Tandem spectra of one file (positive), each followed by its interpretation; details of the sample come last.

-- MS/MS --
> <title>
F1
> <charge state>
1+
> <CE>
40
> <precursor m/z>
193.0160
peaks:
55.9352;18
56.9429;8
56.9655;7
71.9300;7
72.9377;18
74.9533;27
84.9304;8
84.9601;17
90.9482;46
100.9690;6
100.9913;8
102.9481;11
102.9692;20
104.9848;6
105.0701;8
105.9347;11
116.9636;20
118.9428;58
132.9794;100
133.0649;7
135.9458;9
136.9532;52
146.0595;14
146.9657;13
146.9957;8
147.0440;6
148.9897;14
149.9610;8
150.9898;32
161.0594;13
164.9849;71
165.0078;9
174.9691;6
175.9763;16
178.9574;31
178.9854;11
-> Reads as inorganic or metal-containing ion. (p = 0.80) The spectrum may be mixed. tR 3.3 min.

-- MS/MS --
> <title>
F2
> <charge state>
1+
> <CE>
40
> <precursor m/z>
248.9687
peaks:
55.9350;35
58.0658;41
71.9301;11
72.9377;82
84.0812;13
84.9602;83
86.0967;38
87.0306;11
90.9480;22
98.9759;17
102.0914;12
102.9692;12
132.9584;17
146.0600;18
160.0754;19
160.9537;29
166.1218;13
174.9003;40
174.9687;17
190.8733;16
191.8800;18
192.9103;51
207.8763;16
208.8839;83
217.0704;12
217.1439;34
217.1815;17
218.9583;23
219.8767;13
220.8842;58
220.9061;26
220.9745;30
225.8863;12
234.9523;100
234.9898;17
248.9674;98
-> Reads as inorganic or metal-containing ion. (p = 0.80) The spectrum may be mixed. tR 3.3 min.

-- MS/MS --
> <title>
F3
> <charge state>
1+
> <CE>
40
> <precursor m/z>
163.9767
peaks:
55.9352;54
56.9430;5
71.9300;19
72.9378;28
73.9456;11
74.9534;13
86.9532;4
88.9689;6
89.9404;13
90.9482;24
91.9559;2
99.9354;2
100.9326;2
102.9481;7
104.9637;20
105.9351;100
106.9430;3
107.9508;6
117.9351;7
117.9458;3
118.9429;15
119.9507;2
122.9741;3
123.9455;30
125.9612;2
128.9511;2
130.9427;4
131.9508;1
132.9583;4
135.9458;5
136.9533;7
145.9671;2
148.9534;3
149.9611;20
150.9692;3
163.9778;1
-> Reads as inorganic or metal-containing ion. (p = 0.80). tR 3.3 min.

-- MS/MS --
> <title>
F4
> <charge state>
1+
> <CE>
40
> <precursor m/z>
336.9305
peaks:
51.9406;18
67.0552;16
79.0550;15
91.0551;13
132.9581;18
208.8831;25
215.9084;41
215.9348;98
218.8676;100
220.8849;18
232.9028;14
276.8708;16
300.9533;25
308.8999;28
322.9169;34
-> Reads as inorganic or metal-containing ion. (p = 0.65) The spectrum may be mixed. tR 3.3 min.

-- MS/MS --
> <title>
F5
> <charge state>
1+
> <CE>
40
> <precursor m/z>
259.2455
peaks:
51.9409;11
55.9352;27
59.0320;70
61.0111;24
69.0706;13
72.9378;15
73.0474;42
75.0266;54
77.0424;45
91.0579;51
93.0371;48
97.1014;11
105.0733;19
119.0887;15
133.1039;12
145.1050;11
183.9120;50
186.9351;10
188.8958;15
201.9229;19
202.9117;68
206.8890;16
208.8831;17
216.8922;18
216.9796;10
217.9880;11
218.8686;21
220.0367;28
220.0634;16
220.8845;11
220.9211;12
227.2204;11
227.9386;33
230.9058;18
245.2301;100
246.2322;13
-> Losses from the precursor: CH4O to 227.2204. tR 3.3 min.

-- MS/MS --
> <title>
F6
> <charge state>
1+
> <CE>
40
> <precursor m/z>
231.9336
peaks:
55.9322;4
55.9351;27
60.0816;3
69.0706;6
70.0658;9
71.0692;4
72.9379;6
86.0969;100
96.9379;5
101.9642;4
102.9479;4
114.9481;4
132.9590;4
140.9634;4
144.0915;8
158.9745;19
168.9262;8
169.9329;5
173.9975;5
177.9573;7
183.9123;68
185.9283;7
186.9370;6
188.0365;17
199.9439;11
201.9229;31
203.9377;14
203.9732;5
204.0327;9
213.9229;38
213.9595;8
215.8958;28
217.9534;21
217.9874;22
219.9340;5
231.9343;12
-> Reads as inorganic or metal-containing ion. (p = 0.80) The spectrum may be mixed. tR 3.3 min.

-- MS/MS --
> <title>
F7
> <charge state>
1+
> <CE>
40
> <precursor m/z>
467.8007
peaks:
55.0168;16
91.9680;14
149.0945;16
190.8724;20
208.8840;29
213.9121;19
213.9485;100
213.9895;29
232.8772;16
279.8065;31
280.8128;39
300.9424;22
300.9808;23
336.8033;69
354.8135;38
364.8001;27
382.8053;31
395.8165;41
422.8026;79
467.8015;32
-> Reads as inorganic or metal-containing ion. (p = 0.65). tR 3.3 min.

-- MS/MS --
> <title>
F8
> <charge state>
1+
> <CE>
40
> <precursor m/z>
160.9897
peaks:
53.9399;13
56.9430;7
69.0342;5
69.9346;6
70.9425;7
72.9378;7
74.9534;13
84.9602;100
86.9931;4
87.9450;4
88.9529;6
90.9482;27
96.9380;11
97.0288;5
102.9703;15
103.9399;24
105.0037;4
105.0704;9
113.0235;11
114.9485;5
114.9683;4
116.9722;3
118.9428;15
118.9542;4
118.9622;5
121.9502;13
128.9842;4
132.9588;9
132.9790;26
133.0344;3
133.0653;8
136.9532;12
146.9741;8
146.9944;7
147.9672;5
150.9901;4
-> Reads as inorganic or metal-containing ion. (p = 0.80) The spectrum may be mixed. tR 3.3 min.

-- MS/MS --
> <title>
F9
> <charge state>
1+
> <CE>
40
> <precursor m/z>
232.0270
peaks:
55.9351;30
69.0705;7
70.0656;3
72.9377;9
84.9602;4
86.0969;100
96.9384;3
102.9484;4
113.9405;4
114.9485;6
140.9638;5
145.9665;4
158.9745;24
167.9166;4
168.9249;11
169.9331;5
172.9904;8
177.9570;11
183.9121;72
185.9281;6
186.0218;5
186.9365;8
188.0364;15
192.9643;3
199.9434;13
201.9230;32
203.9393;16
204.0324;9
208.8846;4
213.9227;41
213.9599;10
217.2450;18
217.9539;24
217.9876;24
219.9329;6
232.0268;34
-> Reads as inorganic or metal-containing ion. (p = 0.80) The spectrum may be mixed. tR 3.3 min.

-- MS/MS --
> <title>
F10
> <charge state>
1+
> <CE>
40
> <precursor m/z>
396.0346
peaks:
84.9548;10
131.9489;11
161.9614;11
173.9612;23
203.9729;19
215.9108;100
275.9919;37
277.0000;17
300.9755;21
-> Reads as inorganic or metal-containing ion. (p = 0.65). tR 3.3 min.

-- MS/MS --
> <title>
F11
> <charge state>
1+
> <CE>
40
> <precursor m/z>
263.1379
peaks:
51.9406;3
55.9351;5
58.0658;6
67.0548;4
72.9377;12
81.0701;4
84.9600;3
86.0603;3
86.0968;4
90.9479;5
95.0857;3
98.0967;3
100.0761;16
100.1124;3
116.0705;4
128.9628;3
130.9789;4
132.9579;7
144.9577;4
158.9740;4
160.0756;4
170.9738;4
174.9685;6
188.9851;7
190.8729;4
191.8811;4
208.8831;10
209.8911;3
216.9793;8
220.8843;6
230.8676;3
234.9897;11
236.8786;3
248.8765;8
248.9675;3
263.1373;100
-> Ion formula probably C12H20N2NaO3+. This ion alone may not settle the call. The spectrum may be mixed. tR 3.3 min.

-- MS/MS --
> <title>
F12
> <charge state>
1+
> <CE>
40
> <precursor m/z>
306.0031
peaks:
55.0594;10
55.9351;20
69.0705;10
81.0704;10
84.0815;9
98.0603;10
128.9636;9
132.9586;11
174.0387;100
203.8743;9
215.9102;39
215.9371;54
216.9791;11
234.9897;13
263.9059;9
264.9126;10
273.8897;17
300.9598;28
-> Reads as inorganic or metal-containing ion. (p = 0.65) The spectrum may be mixed. tR 3.3 min.

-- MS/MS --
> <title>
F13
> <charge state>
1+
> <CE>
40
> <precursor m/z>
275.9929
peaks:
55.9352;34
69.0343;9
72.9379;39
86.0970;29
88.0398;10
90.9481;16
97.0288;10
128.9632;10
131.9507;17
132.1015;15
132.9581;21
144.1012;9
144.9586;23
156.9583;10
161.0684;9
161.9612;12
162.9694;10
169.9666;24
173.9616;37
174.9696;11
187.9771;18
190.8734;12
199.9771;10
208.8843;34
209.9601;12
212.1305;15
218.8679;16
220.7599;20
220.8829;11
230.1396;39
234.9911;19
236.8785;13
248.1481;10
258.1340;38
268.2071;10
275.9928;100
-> Reads as inorganic or metal-containing ion. (p = 0.80). tR 3.3 min.

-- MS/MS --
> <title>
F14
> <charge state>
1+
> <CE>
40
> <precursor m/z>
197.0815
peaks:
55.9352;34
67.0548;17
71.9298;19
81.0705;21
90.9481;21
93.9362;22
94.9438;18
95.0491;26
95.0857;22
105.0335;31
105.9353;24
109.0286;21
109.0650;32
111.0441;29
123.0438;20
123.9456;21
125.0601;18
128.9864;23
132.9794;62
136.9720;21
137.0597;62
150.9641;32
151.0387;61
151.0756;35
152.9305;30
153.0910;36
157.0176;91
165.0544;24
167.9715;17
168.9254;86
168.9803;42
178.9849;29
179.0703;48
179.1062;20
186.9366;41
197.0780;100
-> Losses from the precursor: H2O to 179.0703, CO2 to 153.0910, CH2O2 to 151.0756, C2H4O2 to 137.0597. Low-mass fragments fit 125.0601 C7H9O2+, 109.0650 C7H9O+, 109.0286 C6H5O2+, 95.0857 C7H11+, 81.0705 C6H9+, 67.0548 C5H7+. The spectrum may be mixed. tR 3.3 min.

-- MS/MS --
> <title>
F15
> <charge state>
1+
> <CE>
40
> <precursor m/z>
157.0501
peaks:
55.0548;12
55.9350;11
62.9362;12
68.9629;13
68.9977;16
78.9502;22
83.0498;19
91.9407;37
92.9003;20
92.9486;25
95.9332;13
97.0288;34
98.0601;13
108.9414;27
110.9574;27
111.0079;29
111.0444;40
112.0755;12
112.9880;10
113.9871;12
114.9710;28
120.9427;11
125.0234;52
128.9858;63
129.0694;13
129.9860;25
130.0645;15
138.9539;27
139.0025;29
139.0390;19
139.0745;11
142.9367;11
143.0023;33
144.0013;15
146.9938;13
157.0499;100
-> Losses from the precursor: CH4O to 125.0234, CH2O2 to 111.0444, C2H6O to 111.0079, C2H4O2 to 97.0288. Low-mass fragments fit 125.0234 C6H5O3+, 111.0444 C6H7O2+, 111.0079 C5H3O3+, 97.0288 C5H5O2+, 83.0498 C5H7O+, 55.0548 C4H7+. The spectrum may be mixed. tR 3.3 min.

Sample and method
Species: Triticum aestivum
Instrument: Thermo Q Exactive HF-X Orbitrap
Method: positive polarity, C18
Extract: 80% methanol
Material: grain
Strain: Zhengmai 7698
Run details: chromatography: Reversed phase; Thermo Hypersil GOLD C18 (100 x 2.1mm, 1.9um); cultivar: ZM7698
Study: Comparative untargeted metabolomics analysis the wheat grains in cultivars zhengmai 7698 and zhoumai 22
